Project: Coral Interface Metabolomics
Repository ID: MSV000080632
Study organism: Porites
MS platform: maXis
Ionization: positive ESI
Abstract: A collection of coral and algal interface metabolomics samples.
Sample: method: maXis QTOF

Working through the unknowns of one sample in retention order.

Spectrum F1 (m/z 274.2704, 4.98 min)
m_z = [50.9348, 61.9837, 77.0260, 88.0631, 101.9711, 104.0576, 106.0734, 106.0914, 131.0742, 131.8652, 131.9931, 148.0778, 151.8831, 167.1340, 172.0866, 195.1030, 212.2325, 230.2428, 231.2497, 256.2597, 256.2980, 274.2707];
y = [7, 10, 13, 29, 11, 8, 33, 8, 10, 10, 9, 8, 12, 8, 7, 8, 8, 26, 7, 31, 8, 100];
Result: Neutral losses: H2O to 256.2597.

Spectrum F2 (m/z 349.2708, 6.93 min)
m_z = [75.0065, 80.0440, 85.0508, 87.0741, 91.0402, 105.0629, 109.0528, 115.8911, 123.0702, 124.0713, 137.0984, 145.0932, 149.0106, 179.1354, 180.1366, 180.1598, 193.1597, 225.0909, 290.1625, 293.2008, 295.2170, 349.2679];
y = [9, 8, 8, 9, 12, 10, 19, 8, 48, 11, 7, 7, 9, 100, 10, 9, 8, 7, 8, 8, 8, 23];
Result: No confident match or formula.

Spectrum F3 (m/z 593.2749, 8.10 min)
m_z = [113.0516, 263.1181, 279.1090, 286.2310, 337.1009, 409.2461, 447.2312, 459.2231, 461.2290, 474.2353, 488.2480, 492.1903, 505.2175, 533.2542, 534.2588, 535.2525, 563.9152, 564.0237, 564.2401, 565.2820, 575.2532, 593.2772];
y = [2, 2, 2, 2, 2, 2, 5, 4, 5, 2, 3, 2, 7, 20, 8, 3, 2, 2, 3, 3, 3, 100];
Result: Neutral losses: CO to 565.2820, C2H4O2 to 533.2542.
